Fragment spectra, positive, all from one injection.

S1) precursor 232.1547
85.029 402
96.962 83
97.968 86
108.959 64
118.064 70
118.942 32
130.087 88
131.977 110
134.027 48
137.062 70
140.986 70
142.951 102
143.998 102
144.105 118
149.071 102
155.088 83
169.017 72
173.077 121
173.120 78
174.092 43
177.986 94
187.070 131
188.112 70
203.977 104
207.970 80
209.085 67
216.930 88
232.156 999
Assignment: Tentative composition C11H22NO4+. tR 3.2 min.

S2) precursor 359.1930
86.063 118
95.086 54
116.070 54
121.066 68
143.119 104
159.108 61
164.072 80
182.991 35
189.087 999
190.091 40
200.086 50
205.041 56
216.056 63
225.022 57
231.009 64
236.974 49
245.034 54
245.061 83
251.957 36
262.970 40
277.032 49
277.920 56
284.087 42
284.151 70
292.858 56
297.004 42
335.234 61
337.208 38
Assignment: Low-mass fragments fit 121.066 C8H9O+, 95.086 C7H11+. No confident formula. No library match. tR 3.1 min.

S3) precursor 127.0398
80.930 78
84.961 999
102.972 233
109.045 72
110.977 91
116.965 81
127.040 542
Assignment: Tentative composition C6H7O3+. A better scan would help confirm this. Some main peaks are unassigned, so the spectrum may be mixed. tR 0.7 min.

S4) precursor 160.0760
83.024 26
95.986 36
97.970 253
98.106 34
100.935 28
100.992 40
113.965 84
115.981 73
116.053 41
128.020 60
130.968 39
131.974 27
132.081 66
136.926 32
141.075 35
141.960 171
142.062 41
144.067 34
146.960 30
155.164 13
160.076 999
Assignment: Tentative composition C10H10NO+. This spectrum alone may not be enough to confirm it. tR 0.7 min.

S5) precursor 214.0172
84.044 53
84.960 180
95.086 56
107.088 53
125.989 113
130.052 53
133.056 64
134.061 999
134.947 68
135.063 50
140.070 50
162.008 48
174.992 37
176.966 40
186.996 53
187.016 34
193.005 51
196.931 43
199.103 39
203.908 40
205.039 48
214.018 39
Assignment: Tentatively Indoxyl sulfate, O=S(=O)(O)Oc1c[nH]c2ccccc12 or a related isomer (C8H7NO4S, [M+H]+). (p = 0.57). tR 2.0 min.
Annotated peaks: 214.018: precursor; 134.061: C8H8NO+; 84.044: C4H6NO+
Chance of each structure for C8H7NO4S [M+H]+: 0.33 Indoxyl sulfate, O=S(=O)(O)Oc1c[nH]c2ccccc12; 0.67 something else

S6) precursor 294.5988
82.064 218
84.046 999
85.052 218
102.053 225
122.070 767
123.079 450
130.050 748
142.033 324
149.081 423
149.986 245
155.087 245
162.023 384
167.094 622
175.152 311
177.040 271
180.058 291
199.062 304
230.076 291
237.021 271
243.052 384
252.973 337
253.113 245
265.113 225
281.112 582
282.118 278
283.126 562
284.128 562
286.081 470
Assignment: No confident formula. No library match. tR 3.0 min.

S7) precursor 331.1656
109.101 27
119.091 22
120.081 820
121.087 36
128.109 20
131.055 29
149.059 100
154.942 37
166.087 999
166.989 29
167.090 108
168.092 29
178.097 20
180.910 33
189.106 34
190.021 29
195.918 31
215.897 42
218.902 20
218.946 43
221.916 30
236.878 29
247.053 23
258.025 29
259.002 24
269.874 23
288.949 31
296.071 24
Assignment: [2M+H]+ of C9H11NO2, probably Phenylalanine, NC(Cc1ccccc1)C(=O)O. This ion alone may not settle the call. (p = 0.72). tR 1.2 min.
Annotated peaks: 166.087: C9H12NO2+; 120.081: C8H10N+ phenylalanine immonium

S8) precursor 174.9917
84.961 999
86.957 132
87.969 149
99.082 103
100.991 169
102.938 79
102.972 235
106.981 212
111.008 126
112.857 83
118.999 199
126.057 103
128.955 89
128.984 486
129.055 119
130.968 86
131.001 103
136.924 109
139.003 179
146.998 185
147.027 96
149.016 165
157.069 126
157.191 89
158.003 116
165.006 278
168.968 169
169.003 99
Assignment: Mass differences fit CO to 146.998, C2H2O3 to 100.991. Low-mass fragments fit 111.008 C5H3O3+. No confident formula. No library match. tR 1.9 min.

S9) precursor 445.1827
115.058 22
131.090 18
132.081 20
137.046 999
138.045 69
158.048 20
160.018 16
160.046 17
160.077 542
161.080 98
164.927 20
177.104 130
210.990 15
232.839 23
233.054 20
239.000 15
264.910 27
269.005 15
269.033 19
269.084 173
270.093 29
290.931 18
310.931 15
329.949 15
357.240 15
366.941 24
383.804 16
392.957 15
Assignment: No confident formula. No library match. tR 1.0 min.

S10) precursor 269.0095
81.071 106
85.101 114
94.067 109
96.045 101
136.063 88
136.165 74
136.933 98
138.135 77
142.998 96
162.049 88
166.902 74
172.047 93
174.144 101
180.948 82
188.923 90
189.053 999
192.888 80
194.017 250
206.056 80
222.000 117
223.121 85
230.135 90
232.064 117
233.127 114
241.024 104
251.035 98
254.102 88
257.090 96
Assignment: Mass differences fit SO3 to 189.053. Low-mass fragments fit 142.998 C5H3O5+. No confident formula. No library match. tR 3.4 min.

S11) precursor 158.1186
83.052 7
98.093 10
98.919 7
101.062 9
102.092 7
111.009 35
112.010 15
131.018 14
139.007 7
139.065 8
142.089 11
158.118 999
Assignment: Low-mass fragments fit 102.092 C5H12NO+. No confident formula. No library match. tR 0.4 min.

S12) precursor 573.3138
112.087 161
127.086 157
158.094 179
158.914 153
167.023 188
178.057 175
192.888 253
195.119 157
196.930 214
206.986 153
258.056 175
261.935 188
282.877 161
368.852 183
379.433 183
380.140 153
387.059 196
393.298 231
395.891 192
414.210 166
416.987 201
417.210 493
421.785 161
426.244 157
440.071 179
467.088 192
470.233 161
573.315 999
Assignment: Tentative composition C27H41N8O6+. A better scan would help confirm this. tR 3.6 min.

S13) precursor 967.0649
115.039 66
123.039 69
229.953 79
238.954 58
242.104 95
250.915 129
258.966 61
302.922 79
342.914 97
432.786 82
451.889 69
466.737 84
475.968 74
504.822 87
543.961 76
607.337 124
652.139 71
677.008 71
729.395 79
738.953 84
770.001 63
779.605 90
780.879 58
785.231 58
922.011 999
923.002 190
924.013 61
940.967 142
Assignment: Mass differences fit C2H7N to 922.011. Low-mass fragments fit 115.039 C5H7O3+. No confident formula. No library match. tR 2.6 min.

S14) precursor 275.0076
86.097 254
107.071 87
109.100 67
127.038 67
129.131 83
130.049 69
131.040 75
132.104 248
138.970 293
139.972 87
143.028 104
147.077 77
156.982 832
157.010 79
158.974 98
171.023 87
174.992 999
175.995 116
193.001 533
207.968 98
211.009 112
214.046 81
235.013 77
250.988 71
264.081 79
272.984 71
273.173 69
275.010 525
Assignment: Low-mass fragments fit 107.071 C4H11O3+. No confident formula. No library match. tR 0.5 min.

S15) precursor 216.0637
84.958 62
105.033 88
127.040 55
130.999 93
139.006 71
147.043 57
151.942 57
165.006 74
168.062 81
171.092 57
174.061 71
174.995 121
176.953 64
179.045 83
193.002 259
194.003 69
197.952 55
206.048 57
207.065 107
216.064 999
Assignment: The ion is C10H11NNaO3+. This ion alone may not settle the call. tR 3.6 min.

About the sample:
Species: Mus musculus
Mass spectrometer: maXis 4G
Preparation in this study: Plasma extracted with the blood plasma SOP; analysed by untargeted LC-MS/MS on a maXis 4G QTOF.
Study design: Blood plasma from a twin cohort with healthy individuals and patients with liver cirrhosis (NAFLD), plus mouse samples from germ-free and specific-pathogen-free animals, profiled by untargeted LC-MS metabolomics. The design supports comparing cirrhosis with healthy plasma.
Group: specific-pathogen-free mouse
Title: Nobel twin study blood plasma
MassIVE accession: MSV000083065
